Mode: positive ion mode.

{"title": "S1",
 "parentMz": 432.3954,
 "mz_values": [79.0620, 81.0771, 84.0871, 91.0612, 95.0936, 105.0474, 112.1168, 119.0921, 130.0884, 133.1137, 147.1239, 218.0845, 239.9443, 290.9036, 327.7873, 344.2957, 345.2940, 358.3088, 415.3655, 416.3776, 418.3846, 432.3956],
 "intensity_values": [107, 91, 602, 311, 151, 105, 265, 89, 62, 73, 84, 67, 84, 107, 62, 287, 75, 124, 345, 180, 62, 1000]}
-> Fragments with one fitting formula: 147.1239 C5H15N4O+. Observed at 3.0 min.

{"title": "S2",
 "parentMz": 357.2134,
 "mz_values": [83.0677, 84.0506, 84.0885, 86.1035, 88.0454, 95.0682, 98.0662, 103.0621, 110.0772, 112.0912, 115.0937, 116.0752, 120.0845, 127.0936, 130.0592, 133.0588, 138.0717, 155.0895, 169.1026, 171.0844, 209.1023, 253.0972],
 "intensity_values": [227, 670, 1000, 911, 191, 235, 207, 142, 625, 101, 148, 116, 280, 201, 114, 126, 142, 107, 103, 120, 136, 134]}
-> Fragments with one fitting formula: 169.1026 C13H13+. Observed at 2.4 min.

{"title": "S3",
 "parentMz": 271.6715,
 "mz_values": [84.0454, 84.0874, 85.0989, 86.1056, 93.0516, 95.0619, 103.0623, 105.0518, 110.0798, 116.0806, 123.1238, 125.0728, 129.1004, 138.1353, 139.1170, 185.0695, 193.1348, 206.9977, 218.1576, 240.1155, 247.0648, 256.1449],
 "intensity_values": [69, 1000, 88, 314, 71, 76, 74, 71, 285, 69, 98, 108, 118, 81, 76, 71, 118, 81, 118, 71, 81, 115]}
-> Unknown. Observed at 2.3 min.

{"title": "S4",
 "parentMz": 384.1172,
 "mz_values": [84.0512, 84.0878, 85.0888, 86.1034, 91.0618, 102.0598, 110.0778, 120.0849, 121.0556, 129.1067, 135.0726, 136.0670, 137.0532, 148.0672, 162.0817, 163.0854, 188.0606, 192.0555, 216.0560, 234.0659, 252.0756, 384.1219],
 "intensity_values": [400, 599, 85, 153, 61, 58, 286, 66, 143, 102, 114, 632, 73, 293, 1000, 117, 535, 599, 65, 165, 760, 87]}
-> Best ion formula, uncertain: C14H18N5O8+. A better scan would help confirm this. Much of the strong signal is not assigned to this ion. Observed at 2.3 min.

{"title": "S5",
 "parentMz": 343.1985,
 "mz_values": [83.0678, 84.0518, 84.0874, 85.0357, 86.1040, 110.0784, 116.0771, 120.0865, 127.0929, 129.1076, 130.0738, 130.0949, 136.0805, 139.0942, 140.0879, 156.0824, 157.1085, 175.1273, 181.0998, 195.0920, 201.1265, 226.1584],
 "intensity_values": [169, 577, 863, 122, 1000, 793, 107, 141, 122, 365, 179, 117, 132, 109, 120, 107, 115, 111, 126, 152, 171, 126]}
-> Fragments with one fitting formula: 156.0824 C11H10N+. Observed at 2.4 min.

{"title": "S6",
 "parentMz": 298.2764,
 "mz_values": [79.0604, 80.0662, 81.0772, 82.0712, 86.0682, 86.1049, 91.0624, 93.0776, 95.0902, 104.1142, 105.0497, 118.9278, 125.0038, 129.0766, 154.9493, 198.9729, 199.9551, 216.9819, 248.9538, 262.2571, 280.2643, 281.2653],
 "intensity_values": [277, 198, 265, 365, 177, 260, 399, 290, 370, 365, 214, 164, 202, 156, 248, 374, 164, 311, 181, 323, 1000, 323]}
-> Neutral losses: 2 H2O to 262.2571. Observed at 3.1 min.

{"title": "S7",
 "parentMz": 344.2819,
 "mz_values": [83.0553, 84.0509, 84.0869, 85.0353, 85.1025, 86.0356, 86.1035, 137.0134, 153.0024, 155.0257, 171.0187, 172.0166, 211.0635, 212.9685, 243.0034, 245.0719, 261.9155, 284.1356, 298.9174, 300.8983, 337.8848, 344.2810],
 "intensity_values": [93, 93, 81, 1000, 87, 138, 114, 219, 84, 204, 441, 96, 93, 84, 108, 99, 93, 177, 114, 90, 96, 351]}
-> Best ion formula, uncertain: C19H38NO4+. A better scan would help confirm this. Much of the strong signal is not assigned to this ion. Observed at 3.1 min.

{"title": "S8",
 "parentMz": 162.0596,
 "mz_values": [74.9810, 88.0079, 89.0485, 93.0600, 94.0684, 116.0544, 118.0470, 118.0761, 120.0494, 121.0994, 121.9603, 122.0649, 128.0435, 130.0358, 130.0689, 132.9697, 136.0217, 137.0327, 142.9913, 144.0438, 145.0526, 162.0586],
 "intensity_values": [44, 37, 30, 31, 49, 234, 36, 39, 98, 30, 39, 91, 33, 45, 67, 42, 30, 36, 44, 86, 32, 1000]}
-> Best ion formula, uncertain: C6H12NO2S+. A better scan would help confirm this. Observed at 2.5 min.

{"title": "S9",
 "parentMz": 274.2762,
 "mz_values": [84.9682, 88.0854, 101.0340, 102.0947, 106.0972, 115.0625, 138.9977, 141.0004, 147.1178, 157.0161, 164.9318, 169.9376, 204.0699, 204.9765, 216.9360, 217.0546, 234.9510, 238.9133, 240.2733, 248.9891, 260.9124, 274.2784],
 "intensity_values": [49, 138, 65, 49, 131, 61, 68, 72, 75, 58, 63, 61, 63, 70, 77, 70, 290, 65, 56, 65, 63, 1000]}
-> No confident match or formula. Observed at 3.0 min.

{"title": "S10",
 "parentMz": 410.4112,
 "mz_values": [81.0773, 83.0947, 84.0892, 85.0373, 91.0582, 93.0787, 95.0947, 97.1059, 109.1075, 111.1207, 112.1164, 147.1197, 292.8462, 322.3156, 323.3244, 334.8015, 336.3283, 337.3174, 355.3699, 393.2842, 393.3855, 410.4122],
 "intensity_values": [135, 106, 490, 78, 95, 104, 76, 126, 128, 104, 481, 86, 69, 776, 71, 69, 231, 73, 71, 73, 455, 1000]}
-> C25H52N3O+; most likely C25H51N3O as [M+H]+. No structure assigned. Much of the strong signal is not assigned to this ion. Observed at 3.0 min.

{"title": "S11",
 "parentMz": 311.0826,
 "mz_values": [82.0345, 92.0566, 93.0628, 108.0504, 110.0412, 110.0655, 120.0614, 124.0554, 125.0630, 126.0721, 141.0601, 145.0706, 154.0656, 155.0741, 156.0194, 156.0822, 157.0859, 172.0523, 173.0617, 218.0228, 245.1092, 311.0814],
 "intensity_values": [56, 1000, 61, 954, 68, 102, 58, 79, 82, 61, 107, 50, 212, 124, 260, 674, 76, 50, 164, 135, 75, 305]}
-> Likely Sulfadimethoxine, COc1cc(NS(=O)(=O)c2ccc(N)cc2)nc(OC)n1 (C12H14N4O4S, [M+H]+). Observed at 2.8 min.

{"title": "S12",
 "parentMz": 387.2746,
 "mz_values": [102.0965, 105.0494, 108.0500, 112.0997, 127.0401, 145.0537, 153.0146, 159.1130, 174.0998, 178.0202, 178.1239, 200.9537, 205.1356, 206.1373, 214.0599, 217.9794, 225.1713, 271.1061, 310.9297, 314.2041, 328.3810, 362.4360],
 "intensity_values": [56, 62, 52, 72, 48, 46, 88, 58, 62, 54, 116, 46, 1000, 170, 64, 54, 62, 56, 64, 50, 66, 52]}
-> The ion is C20H36N4NaO2+. A better scan would help confirm this. Observed at 2.7 min.
Peaks:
- 159.1130 C7H15N2O2+
- 174.0998 C8H13N3Na+
- 178.1239 C11H16NO+
- 205.1356 C12H17N2O+ (loss of C8H19N2NaO)

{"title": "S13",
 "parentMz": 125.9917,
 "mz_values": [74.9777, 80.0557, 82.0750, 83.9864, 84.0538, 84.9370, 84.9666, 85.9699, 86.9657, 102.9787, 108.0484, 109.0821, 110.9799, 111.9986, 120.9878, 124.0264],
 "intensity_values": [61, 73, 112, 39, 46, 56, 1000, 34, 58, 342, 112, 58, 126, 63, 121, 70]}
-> Reads as inorganic or metal-containing ion. Observed at 2.3 min.

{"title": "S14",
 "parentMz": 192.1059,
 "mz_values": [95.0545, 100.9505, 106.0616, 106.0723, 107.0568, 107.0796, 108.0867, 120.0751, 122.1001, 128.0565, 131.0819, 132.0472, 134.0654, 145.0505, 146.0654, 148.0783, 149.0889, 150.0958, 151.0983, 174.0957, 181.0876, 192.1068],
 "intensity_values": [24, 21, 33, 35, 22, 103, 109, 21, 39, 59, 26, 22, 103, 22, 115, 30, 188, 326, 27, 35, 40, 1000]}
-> Formula candidates: C8H18NO2S+ (score 0.44, explains 42%). Neutral losses: H2O to 174.0957, C2H2O to 150.0958, C2H6O to 146.0654. Observed at 2.5 min.

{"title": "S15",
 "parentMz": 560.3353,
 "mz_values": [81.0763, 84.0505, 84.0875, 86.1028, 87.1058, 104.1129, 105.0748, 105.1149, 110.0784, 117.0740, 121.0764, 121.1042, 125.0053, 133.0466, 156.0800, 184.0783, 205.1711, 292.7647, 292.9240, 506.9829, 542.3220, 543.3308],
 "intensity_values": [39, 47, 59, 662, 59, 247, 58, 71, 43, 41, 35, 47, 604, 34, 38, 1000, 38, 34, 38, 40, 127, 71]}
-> Best ion formula, uncertain: C28H51NO8P+. Much of the strong signal is not assigned to this ion. Observed at 3.1 min.

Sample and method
Organism: Mus musculus
MS platform: impact
Extract: aqueous (50% methanol)
Time: 8 weeks post-infection
Material: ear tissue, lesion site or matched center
Treatment: Leishmania major infection
Study: Leishmania major ear infection Apr 2017
